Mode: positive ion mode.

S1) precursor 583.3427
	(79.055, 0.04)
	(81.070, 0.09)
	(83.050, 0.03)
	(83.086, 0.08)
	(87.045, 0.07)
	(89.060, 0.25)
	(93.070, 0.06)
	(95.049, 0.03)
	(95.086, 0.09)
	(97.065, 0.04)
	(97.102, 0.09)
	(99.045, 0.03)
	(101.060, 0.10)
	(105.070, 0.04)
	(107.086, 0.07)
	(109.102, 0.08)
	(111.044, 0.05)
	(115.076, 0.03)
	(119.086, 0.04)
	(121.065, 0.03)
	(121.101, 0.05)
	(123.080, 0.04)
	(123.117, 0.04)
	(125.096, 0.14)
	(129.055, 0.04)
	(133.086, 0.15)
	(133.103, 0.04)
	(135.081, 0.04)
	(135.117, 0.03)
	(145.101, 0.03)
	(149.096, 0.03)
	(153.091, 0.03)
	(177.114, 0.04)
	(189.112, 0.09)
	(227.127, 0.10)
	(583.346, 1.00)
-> Small ions: 145.101 C11H13+, 135.117 C10H15+, 135.081 C9H11O+, 129.055 C6H9O3+, 125.096 C8H13O+, 123.117 C9H15+, 123.080 C8H11O+, 121.101 C9H13+, 121.065 C8H9O+, 119.086 C9H11+, 115.076 C6H11O2+, 111.044 C6H7O2+, 109.102 C8H13+, 107.086 C8H11+, 105.070 C8H9+, 101.060 C5H9O2+, 99.045 C5H7O2+, 97.102 C7H13+, 97.065 C6H9O+, 95.086 C7H11+, 95.049 C6H7O+, 93.070 C7H9+, 89.060 C4H9O2+, 87.045 C4H7O2+, 83.086 C6H11+, 83.050 C5H7O+, 81.070 C6H9+, 79.055 C6H7+. No confident formula. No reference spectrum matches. RT = 5.1 min

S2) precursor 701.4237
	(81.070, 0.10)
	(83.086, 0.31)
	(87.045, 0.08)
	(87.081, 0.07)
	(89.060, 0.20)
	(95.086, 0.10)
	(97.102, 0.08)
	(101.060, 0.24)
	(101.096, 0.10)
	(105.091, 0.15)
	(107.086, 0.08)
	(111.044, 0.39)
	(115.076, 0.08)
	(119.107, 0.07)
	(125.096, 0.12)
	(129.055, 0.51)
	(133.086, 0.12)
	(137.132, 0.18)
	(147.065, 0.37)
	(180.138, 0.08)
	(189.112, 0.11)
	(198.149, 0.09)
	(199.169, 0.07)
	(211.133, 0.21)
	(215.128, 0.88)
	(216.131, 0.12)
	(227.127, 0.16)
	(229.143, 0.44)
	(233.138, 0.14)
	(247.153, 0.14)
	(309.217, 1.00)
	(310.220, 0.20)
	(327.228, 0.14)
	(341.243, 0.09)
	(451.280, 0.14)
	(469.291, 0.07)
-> Small ions: 137.132 C10H17+, 129.055 C6H9O3+, 125.096 C8H13O+, 119.107 C6H15O2+, 115.076 C6H11O2+, 111.044 C6H7O2+, 107.086 C8H11+, 105.091 C5H13O2+, 101.096 C6H13O+, 101.060 C5H9O2+, 97.102 C7H13+, 95.086 C7H11+, 89.060 C4H9O2+, 87.081 C5H11O+, 87.045 C4H7O2+, 83.086 C6H11+, 81.070 C6H9+. No confident formula. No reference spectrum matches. RT = 5.0 min

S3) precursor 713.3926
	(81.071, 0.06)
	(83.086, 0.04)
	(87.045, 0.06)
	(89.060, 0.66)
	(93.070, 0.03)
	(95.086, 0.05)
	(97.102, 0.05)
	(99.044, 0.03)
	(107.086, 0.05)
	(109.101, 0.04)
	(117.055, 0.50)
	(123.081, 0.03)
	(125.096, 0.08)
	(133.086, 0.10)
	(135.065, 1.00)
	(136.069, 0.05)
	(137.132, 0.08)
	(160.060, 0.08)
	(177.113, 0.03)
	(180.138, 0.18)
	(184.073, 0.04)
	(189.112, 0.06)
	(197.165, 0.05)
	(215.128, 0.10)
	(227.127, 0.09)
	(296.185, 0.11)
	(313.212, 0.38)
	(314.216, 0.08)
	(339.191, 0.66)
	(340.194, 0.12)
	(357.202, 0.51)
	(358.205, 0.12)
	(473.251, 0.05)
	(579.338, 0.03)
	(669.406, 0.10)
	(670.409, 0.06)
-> Possibly a dimer of the ion at 357.202. Precursor loses CO2 to 669.406. Small ions: 137.132 C10H17+, 125.096 C8H13O+, 117.055 C5H9O3+, 97.102 C7H13+, 89.060 C4H9O2+, 87.045 C4H7O2+, 81.071 C6H9+. No confident formula. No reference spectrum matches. RT = 4.6 min

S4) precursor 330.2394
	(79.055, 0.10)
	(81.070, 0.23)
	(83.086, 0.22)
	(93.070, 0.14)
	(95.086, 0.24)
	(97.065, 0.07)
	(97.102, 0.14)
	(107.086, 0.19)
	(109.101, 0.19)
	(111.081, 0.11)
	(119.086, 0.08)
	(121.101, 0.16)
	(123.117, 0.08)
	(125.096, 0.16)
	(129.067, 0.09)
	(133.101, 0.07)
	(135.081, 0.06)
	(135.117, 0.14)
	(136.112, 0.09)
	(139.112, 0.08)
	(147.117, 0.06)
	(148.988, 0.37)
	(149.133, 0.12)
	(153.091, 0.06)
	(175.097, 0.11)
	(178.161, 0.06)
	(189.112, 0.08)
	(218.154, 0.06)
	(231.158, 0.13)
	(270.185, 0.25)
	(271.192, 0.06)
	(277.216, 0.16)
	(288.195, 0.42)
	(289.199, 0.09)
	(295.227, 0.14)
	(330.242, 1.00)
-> Small ions: 149.133 C11H17+, 147.117 C11H15+, 136.112 C9H14N+, 135.117 C10H15+, 135.081 C9H11O+, 125.096 C8H13O+, 123.117 C9H15+, 121.101 C9H13+, 119.086 C9H11+, 111.081 C7H11O+, 109.101 C8H13+, 107.086 C8H11+, 97.102 C7H13+, 97.065 C6H9O+, 95.086 C7H11+, 93.070 C7H9+, 83.086 C6H11+, 81.070 C6H9+, 79.055 C6H7+. No confident formula. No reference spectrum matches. RT = 4.8 min

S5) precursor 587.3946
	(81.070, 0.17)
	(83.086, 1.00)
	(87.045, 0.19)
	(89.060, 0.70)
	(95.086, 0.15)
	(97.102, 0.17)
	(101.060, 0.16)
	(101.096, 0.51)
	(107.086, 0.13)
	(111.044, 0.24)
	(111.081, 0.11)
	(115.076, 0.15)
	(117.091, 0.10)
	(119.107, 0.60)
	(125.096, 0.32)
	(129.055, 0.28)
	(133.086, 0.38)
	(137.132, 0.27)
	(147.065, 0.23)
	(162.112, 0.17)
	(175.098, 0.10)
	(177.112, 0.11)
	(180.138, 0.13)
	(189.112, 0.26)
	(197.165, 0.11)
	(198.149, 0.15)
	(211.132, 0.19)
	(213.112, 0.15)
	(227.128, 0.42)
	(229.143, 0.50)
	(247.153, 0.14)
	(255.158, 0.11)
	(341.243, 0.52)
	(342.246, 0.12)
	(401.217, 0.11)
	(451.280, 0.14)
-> Formula candidates: C35H55O7+ (90% of fragment height). Under C35H55O7+: main product ions: 229.143 C12H21O4+, 227.128 C12H19O4+, 213.112 C11H17O4+, 211.132 C12H19O3+, 189.112 C9H17O4+, 147.065 C6H11O4+, 137.132 C10H17+, 129.055 C6H9O3+, 125.096 C8H13O+, 119.107 C6H15O2+, 117.091 C6H13O2+, 115.076 C6H11O2+, 111.081 C7H11O+, 111.044 C6H7O2+, 107.086 C8H11+, 101.096 C6H13O+, 101.060 C5H9O2+, 97.102 C7H13+, 95.086 C7H11+, 87.045 C4H7O2+, 83.086 C6H11+, 81.070 C6H9+. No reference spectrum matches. RT = 4.8 min

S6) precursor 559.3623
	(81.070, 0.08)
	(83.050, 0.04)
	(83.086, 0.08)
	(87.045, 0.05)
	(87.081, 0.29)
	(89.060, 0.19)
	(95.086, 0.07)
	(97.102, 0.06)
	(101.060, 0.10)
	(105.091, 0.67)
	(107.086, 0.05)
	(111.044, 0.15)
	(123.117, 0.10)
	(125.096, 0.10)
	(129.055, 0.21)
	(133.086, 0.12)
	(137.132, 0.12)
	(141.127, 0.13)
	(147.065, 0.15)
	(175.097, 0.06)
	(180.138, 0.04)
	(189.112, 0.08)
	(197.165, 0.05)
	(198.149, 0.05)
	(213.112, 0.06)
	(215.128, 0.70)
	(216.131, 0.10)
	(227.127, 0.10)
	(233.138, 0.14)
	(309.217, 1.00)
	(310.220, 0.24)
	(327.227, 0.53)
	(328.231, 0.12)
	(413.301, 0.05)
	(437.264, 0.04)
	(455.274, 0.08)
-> Small ions: 137.132 C10H17+, 129.055 C6H9O3+, 125.096 C8H13O+, 123.117 C9H15+, 111.044 C6H7O2+, 105.091 C5H13O2+, 101.060 C5H9O2+, 97.102 C7H13+, 95.086 C7H11+, 89.060 C4H9O2+, 87.081 C5H11O+, 83.086 C6H11+, 81.070 C6H9+. No confident formula. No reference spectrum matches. RT = 4.7 min

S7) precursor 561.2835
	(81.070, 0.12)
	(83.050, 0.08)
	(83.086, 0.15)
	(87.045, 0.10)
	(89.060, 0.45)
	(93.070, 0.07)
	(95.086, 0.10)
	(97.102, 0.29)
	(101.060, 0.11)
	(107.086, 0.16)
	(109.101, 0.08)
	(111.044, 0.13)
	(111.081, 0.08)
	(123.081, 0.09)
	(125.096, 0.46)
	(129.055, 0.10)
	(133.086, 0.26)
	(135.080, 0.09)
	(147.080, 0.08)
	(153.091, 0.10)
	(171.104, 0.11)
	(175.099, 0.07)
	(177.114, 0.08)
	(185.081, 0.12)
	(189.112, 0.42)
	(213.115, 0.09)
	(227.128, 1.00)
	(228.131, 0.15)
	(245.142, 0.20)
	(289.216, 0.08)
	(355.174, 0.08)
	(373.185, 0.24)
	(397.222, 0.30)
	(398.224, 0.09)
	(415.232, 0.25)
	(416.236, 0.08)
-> Small ions: 129.055 C6H9O3+, 125.096 C8H13O+, 123.081 C8H11O+, 111.081 C7H11O+, 111.044 C6H7O2+, 109.101 C8H13+, 107.086 C8H11+, 101.060 C5H9O2+, 97.102 C7H13+, 95.086 C7H11+, 93.070 C7H9+, 89.060 C4H9O2+, 87.045 C4H7O2+, 83.086 C6H11+, 83.050 C5H7O+, 81.070 C6H9+. No confident formula. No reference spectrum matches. RT = 4.5 min

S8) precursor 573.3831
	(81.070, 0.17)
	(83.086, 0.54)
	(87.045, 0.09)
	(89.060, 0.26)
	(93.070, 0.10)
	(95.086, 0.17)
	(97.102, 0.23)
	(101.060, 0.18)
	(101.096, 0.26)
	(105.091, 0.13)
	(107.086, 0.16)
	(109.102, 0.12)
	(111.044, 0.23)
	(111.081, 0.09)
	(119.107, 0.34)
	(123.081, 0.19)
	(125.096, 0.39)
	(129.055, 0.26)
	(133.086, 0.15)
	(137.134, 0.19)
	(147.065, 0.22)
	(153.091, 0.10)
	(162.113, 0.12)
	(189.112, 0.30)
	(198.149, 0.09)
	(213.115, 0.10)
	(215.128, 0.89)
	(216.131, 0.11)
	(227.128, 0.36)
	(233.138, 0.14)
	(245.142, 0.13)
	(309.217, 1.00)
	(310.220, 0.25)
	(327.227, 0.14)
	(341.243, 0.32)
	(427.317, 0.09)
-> Small ions: 162.113 C7H16NO3+, 129.055 C6H9O3+, 125.096 C8H13O+, 123.081 C8H11O+, 119.107 C6H15O2+, 111.081 C7H11O+, 111.044 C6H7O2+, 109.102 C8H13+, 107.086 C8H11+, 105.091 C5H13O2+, 101.096 C6H13O+, 101.060 C5H9O2+, 97.102 C7H13+, 95.086 C7H11+, 93.070 C7H9+, 89.060 C4H9O2+, 83.086 C6H11+, 81.070 C6H9+. No confident formula. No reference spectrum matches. RT = 4.7 min

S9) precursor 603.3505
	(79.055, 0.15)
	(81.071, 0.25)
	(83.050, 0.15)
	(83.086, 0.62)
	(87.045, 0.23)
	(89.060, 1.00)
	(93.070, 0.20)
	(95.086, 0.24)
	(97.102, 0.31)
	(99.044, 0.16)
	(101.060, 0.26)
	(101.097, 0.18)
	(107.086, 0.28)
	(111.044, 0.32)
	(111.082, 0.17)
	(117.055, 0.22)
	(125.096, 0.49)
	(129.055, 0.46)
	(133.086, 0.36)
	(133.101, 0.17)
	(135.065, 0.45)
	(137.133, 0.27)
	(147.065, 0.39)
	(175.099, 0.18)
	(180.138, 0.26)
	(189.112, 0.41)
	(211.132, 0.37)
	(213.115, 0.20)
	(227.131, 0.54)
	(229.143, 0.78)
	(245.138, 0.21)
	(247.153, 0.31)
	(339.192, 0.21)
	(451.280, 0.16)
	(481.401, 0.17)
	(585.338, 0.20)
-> Small ions: 137.133 C10H17+, 129.055 C6H9O3+, 125.096 C8H13O+, 117.055 C5H9O3+, 111.044 C6H7O2+, 107.086 C8H11+, 101.097 C6H13O+, 101.060 C5H9O2+, 99.044 C5H7O2+, 97.102 C7H13+, 95.086 C7H11+, 93.070 C7H9+, 89.060 C4H9O2+, 87.045 C4H7O2+, 83.086 C6H11+, 83.050 C5H7O+, 81.071 C6H9+, 79.055 C6H7+. No confident formula. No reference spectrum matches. RT = 4.5 min

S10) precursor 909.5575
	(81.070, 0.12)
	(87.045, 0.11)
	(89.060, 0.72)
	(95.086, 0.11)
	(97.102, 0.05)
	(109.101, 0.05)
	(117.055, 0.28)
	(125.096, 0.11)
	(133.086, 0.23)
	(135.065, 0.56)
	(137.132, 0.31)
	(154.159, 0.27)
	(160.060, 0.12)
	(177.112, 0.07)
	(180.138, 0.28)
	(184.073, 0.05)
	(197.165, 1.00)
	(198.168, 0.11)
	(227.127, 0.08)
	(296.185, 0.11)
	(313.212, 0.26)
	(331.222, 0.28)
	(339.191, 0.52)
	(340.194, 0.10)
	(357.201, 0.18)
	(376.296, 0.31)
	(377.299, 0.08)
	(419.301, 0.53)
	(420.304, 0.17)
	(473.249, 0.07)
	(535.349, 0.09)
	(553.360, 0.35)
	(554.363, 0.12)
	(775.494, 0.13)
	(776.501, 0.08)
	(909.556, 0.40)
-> Small ions: 154.159 C10H20N+, 137.132 C10H17+, 125.096 C8H13O+, 117.055 C5H9O3+, 109.101 C8H13+, 97.102 C7H13+, 95.086 C7H11+, 89.060 C4H9O2+, 87.045 C4H7O2+, 81.070 C6H9+. No confident formula. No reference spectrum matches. RT = 5.0 min

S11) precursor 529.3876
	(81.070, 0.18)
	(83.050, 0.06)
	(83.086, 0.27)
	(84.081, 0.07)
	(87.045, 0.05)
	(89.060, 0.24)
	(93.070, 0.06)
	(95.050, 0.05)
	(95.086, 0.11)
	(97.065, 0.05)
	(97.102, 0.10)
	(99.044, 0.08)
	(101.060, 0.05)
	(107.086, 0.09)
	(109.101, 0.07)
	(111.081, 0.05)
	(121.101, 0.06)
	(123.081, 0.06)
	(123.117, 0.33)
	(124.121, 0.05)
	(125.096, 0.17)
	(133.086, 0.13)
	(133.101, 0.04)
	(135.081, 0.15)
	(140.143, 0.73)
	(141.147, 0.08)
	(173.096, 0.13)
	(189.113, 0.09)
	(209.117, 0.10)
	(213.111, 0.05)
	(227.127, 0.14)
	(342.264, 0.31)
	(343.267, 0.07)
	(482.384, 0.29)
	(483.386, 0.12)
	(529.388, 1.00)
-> Small ions: 140.143 C9H18N+, 135.081 C9H11O+, 125.096 C8H13O+, 123.117 C9H15+, 123.081 C8H11O+, 121.101 C9H13+, 111.081 C7H11O+, 109.101 C8H13+, 107.086 C8H11+, 101.060 C5H9O2+, 99.044 C5H7O2+, 97.102 C7H13+, 97.065 C6H9O+, 95.086 C7H11+, 95.050 C6H7O+, 93.070 C7H9+, 89.060 C4H9O2+, 87.045 C4H7O2+, 84.081 C5H10N+, 83.086 C6H11+, 83.050 C5H7O+, 81.070 C6H9+. No confident formula. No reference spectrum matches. RT = 4.5 min

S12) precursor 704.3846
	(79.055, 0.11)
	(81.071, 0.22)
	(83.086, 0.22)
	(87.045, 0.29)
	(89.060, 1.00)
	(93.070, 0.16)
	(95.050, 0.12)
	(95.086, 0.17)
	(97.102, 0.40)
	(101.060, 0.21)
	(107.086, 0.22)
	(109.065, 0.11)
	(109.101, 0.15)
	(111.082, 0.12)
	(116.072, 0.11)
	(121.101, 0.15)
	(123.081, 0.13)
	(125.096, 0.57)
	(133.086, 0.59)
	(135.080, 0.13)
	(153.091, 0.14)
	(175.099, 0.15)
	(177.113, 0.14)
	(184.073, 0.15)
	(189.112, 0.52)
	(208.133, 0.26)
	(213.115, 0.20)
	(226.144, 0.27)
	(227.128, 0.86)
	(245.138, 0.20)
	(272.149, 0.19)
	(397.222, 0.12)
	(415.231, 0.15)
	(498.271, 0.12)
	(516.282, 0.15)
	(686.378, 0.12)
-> Ion formula probably C34H58NO14+. (p = 0.69). RT = 4.5 min.
Peak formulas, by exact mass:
79.055 C6H7+
81.071 C6H9+
83.086 C6H11+
87.045 C4H7O2+
89.060 C4H9O2+
93.070 C7H9+
95.050 C6H7O+
95.086 C7H11+
97.102 C7H13+
101.060 C5H9O2+
107.086 C8H11+
109.065 C7H9O+
109.101 C8H13+
121.101 C9H13+
123.081 C8H11O+
125.096 C8H13O+
135.080 C9H11O+
153.091 C9H13O2+
175.099 C11H13NO+•
177.113 C8H17O4+
184.073 C9H12O4+•
189.112 C9H17O4+
208.133 C12H18NO2+
213.115 C14H15NO+•
226.144 C12H20NO3+
227.128 C12H19O4+
272.149 C13H22NO5+
397.222 C21H33O7+
498.271 C25H40NO9+
516.282 C25H42NO10+ (loss of C9H16O4)
686.378 C34H56NO13+ (loss of H2O)

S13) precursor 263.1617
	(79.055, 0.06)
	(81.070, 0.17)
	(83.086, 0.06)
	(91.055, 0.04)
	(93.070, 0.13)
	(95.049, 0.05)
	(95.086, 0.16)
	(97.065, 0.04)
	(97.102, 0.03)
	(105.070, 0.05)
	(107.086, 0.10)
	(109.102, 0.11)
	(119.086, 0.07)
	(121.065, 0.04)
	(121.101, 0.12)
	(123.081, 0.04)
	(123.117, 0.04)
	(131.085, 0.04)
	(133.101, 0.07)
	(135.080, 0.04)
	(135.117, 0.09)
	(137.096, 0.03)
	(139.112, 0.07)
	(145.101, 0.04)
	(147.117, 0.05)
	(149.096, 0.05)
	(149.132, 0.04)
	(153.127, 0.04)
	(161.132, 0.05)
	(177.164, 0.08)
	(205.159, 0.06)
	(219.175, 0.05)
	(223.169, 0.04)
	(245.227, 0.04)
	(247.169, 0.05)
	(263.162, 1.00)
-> Likely formula C14H24O3 ([M+Na]+, ion C14H24NaO3+). This ion alone may not settle the call. (p = 0.70). RT = 5.0 min.
Peak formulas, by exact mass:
79.055 C6H7+ (loss of C8H17NaO3)
81.070 C6H9+ (loss of C8H15NaO3)
83.086 C6H11+ (loss of C8H13NaO3)
91.055 C7H7+ (loss of C7H17NaO3)
93.070 C7H9+ (loss of C7H15NaO3)
95.049 C6H7O+ (loss of C8H17NaO2)
95.086 C7H11+ (loss of C7H13NaO3)
97.065 C6H9O+ (loss of C8H15NaO2)
97.102 C7H13+ (loss of C7H11NaO3)
105.070 C8H9+ (loss of C6H15NaO3)
107.086 C8H11+ (loss of C6H13NaO3)
109.102 C8H13+ (loss of C6H11NaO3)
119.086 C9H11+ (loss of C5H13NaO3)
121.065 C8H9O+ (loss of C6H15NaO2)
121.101 C9H13+ (loss of C5H11NaO3)
123.081 C8H11O+ (loss of C6H13NaO2)
123.117 C9H15+ (loss of C5H9NaO3)
131.085 C10H11+ (loss of C4H13NaO3)
135.080 C9H11O+ (loss of C5H13NaO2)
135.117 C10H15+ (loss of C4H9NaO3)
137.096 C9H13O+ (loss of C5H11NaO2)
139.112 C9H15O+ (loss of C5H9NaO2)
145.101 C11H13+ (loss of C3H11NaO3)
147.117 C11H15+ (loss of C3H9NaO3)
149.096 C10H13O+ (loss of C4H11NaO2)
149.132 C11H17+ (loss of C3H7NaO3)
153.127 C10H17O+ (loss of C4H7NaO2)
161.132 C12H17+ (loss of C2H7NaO3)
177.164 C13H21+ (loss of CH3NaO3)
205.159 C14H21O+ (loss of H3NaO2)
223.169 C14H23O2+ (loss of HNaO)
263.162 C14H24NaO3+ precursor

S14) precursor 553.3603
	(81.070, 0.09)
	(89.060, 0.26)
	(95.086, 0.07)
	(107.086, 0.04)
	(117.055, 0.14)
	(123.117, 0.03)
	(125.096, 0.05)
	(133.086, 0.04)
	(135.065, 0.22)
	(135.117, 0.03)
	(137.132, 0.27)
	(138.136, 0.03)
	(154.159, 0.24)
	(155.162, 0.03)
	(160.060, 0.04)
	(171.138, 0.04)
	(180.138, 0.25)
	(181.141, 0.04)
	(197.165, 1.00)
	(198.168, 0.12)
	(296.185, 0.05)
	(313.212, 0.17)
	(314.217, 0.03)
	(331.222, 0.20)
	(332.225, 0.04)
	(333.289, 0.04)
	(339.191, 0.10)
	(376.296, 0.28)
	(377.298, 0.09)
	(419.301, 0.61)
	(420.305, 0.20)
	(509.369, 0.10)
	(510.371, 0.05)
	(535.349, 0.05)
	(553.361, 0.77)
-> Small ions: 154.159 C10H20N+, 137.132 C10H17+, 117.055 C5H9O3+, 95.086 C7H11+, 89.060 C4H9O2+, 81.070 C6H9+. Formula candidates: C28H49N4O7+ (85% of fragment height). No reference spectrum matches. RT = 4.6 min

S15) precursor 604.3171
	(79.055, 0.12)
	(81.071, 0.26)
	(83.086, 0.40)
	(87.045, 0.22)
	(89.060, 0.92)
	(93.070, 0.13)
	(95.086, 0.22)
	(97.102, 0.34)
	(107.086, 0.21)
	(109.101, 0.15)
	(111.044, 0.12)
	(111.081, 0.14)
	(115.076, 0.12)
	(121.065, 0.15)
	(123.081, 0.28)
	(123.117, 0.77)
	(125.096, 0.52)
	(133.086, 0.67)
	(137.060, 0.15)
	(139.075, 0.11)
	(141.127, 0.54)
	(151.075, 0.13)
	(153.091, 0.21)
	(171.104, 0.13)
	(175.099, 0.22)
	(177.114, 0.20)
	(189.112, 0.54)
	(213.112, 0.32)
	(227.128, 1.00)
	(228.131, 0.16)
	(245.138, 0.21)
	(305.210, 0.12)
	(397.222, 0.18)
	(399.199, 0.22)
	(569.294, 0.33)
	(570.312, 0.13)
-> Formula candidates: C25H50NO15+ (88% of fragment height). If right, neutral C25H46O15, [M+NH4]+. Under C25H50NO15+: peaks explained: 305.210 C19H29O3+, 245.138 C12H21O5+, 227.128 C12H19O4+, 213.112 C11H17O4+, 189.112 C9H17O4+, 153.091 C9H13O2+, 151.075 C9H11O2+, 141.127 C9H17O+, 139.075 C8H11O2+, 137.060 C8H9O2+, 125.096 C8H13O+, 123.117 C9H15+, 123.081 C8H11O+, 121.065 C8H9O+, 115.076 C6H11O2+, 111.081 C7H11O+, 111.044 C6H7O2+, 109.101 C8H13+, 107.086 C8H11+, 97.102 C7H13+, 95.086 C7H11+, 93.070 C7H9+, 89.060 C4H9O2+, 87.045 C4H7O2+, 83.086 C6H11+, 81.071 C6H9+, 79.055 C6H7+. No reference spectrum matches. RT = 4.7 min

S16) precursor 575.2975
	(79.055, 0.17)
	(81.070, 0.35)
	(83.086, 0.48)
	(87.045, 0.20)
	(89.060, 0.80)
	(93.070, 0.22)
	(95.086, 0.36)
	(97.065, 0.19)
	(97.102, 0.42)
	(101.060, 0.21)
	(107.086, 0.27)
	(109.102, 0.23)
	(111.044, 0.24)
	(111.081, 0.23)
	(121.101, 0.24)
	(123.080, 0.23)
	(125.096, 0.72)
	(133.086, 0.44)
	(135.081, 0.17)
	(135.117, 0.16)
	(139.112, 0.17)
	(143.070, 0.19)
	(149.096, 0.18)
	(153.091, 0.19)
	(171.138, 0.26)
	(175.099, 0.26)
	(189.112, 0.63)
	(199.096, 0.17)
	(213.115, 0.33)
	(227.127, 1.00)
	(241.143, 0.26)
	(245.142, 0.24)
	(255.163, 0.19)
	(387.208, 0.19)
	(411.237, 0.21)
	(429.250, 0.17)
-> Small ions: 149.096 C10H13O+, 143.070 C7H11O3+, 139.112 C9H15O+, 135.117 C10H15+, 135.081 C9H11O+, 125.096 C8H13O+, 123.080 C8H11O+, 121.101 C9H13+, 111.081 C7H11O+, 111.044 C6H7O2+, 109.102 C8H13+, 107.086 C8H11+, 101.060 C5H9O2+, 97.102 C7H13+, 97.065 C6H9O+, 95.086 C7H11+, 93.070 C7H9+, 89.060 C4H9O2+, 87.045 C4H7O2+, 83.086 C6H11+, 81.070 C6H9+, 79.055 C6H7+. No confident formula. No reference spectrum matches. RT = 4.7 min

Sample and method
Listed for the study as a whole: Homo sapiens, environmental samples
Mass spectrometer: Orbitrap (Q-Exactive)
Preparation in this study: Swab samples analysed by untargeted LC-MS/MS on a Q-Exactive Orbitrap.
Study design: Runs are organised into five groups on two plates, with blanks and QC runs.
Material: swab
